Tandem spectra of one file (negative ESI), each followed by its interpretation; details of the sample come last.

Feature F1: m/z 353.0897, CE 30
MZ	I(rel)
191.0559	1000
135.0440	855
Likely Chlorogenic Acid, O=C(C=Cc1ccc(O)c(O)c1)OC1CC(O)(C(=O)O)CC(O)C1O (C16H18O9, [M-H]-). Likely class: Cinnamic acids and derivatives. (p = 0.84). Retention time: 121 s.
Ranked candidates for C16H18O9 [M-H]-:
  Chlorogenic Acid, O=C(C=Cc1ccc(O)c(O)c1)OC1CC(O)(C(=O)O)CC(O)C1O: 0.84
  Cryptochlorogenic acid, O=C(C=Cc1ccc(O)c(O)c1)OC1C(O)CC(O)(C(=O)O)CC1O: 0.04
  not listed: 0.12
Fragment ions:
  191.0559: C7H11O6- quinate
  135.0440: C8H7O2- (*C=Cc1ccc(O)c(O)c1)

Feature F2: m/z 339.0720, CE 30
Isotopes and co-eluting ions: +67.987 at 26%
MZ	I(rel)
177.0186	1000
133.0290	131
[M-H]- of C15H16O9; a weak lead is Esculin, O=c1ccc2cc(OC3OC(CO)C(O)C(O)C3O)c(O)cc2o1 or something close to it. (p = 0.52). Retention time: 122 s.
Ranked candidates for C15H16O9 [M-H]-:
  Esculin, O=c1ccc2cc(OC3OC(CO)C(O)C(O)C3O)c(O)cc2o1: 0.52
  Cichoriin, O=c1ccc2cc(O)c(OC3OC(CO)C(O)C(O)C3O)cc2o1: 0.06
  Daphnin, O=c1ccc2ccc(OC3OC(CO)C(O)C(O)C3O)c(O)c2o1: 0.04
  not listed: 0.38
Fragment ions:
  177.0186: C9H5O4- (loss of C6H10O5)
  133.0290: C8H5O2-

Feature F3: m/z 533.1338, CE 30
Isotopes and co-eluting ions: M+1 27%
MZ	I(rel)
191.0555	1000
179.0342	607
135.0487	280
C25H25O13-; most likely C25H26O13 as [M-H]-. No structure assigned. (p = 0.99). Retention time: 125 s.
Fragment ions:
  191.0555: C7H11O6-
  179.0342: C9H7O4-

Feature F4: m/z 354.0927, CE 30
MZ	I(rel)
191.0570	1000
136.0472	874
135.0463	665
Composition C16H17O9-; not identified further. What was isolated is the M+1 isotope of that ion. Retention time: 126 s.

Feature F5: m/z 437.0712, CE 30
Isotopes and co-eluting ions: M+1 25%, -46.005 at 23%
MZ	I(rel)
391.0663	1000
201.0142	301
Tentative composition C17H18NaO12-. Another ion of the same compound would help confirm this. Retention time: 127 s.

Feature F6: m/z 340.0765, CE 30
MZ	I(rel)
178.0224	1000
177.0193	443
Composition C15H15O9-; not identified further. What was isolated is the M+1 isotope of that ion. Retention time: 128 s.

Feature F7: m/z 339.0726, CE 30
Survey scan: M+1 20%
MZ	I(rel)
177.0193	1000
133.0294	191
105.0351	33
[M-H]- of C15H16O9; a weak lead is Esculin, O=c1ccc2cc(OC3OC(CO)C(O)C(O)C3O)c(O)cc2o1 or something close to it. (p = 0.52). Retention time: 132 s.
Ranked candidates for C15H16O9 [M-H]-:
  Esculin, O=c1ccc2cc(OC3OC(CO)C(O)C(O)C3O)c(O)cc2o1: 0.52
  Cichoriin, O=c1ccc2cc(O)c(OC3OC(CO)C(O)C(O)C3O)cc2o1: 0.06
  Daphnin, O=c1ccc2ccc(OC3OC(CO)C(O)C(O)C3O)c(O)c2o1: 0.04
  not listed: 0.38
Fragment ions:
  177.0193: C9H5O4- (loss of C6H10O5)
  133.0294: C8H5O2-

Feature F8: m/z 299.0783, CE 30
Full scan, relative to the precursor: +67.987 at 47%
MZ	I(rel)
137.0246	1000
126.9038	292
C13H15O8-; most likely C13H16O8 as [M-H]-. No structure assigned. A better scan would help confirm this. (p = 0.76). Retention time: 134 s.
Ranked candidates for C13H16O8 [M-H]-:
  glucosyl salicylate, O=C(OC1OC(CO)C(O)C(O)C1O)c1ccccc1O: 0.10
  O=C(O)c1cccc(OC2OC(CO)C(O)C(O)C2O)c1: 0.03
  1-(4-Hydroxybenzoyl)glucose, O=C(OC1OC(CO)C(O)C(O)C1O)c1ccc(O)cc1: 0.03
  not listed: 0.84
Fragment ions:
  137.0246: C7H5O3- (loss of C6H10O5)

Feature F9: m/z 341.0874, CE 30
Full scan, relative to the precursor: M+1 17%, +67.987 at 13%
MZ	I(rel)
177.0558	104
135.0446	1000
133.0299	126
C15H17O9-; most likely C15H18O9 as [M-H]-. No structure assigned. A better scan would help confirm this. (p = 0.85). Retention time: 135 s.
Ranked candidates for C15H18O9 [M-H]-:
  Caffeic acid hexoside, O=C(C=Cc1ccc(O)c(O)c1)OC1OC(CO)C(O)C(O)C1O: 0.28
  Caffeic acid 3-glucoside, O=C(O)C=Cc1ccc(O)c(OC2OC(CO)C(O)C(O)C2O)c1: 0.07
  O=C(O)C=Cc1cc(O)cc(OC2OC(CO)C(O)C(O)C2O)c1: 0.03
  Glucocaffeic acid, O=C(O)C=Cc1ccc(OC2OC(CO)C(O)C(O)C2O)c(O)c1: 0.03
  not listed: 0.59
Fragment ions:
  177.0558: C10H9O3- (loss of C5H8O6)
  135.0446: C8H7O2-
  133.0299: C8H5O2-

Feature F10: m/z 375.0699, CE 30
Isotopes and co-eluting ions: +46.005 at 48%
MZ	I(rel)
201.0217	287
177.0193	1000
[M+Na-2H]- of C16H18O9; best candidate, uncertain: Cryptochlorogenic acid, O=C(C=Cc1ccc(O)c(O)c1)OC1C(O)CC(O)(C(=O)O)CC1O. Likely class: Organooxygen compounds. Another ion of the same compound would help confirm this. (p = 0.52). Retention time: 135 s.
Fragment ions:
  177.0193: C9H5O4- (loss of C7H11NaO5)

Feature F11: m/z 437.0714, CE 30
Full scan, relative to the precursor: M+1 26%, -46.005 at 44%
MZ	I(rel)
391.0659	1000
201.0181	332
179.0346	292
Tentative composition C17H18NaO12-. Another ion of the same compound would help confirm this. (p = 0.75). Retention time: 138 s.
Fragment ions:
  391.0659: C16H16NaO10- (loss of CH2O2)
  179.0346: C9H7O4-

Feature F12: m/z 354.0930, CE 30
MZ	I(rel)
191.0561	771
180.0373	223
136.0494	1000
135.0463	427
Composition C16H17O9-; not identified further. What was isolated is the M+1 isotope of that ion. Retention time: 141 s.

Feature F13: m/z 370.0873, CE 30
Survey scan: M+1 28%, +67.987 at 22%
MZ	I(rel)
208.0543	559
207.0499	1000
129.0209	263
C16H17O10-; most likely C16H18O10 as [M-H]-. No structure assigned. What was isolated is the M+1 isotope of that ion. (p = 0.92). Retention time: 143 s.

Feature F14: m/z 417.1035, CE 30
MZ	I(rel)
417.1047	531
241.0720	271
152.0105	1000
C17H21O12-; most likely C17H22O12 as [M-H]-. No structure assigned. (p = 0.78). Retention time: 144 s.
Ranked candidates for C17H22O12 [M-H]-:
  O=C(O)c1cc(OC2OCC(O)C(O)C2OC2OCC(O)(CO)C2O)ccc1O: 0.22
  not listed: 0.78
Fragment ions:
  417.1047: C17H21O12- precursor
  241.0720: C11H13O6- (loss of C6H8O6)
  152.0105: C7H4O4-•

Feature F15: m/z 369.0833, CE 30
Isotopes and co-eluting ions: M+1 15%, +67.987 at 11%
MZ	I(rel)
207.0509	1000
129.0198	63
C16H17O10-; most likely C16H18O10 as [M-H]-. No structure assigned. (p = 1.00). Retention time: 145 s.
Ranked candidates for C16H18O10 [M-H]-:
  O=C(C=Cc1ccc(O)c(O)c1)OC1CC(O)(C(=O)O)C(O)C(O)C1O: 0.13
  O=C(C=Cc1ccc(O)c(O)c1)OC1C(O)C(O)CC(O)(C(=O)O)C1O (in silico): 0.06
  not listed: 0.81
Fragment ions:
  207.0509: C7H11O7- (loss of C9H6O3)
  129.0198: C5H5O4-

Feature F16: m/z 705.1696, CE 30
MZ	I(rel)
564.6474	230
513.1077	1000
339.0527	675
Tentative composition C32H33O18-. A better scan would help confirm this. (p = 0.69). Retention time: 145 s.
Ranked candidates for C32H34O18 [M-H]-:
  O=C(OC1CC(O)(C(=O)O)CC(O)C1O)C1=Cc2cc(O)c(O)cc2C(c2ccc(O)c(O)c2)C1C(=O)OC1CC(O)(C(=O)O)CC(O)C1O: 0.25
  not listed: 0.75
Fragment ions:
  513.1077: C18H25O17- (loss of C14H8O)

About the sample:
Source: Ipomoea batatas
Acquired on: Shimadzu LCMS-9030
Method: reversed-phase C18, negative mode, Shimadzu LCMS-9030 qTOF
Extract: 80% methanol
Material: leaves
Strain: Blesbok
Sample: sample source: leaves Biological Replication; number: 4
Study: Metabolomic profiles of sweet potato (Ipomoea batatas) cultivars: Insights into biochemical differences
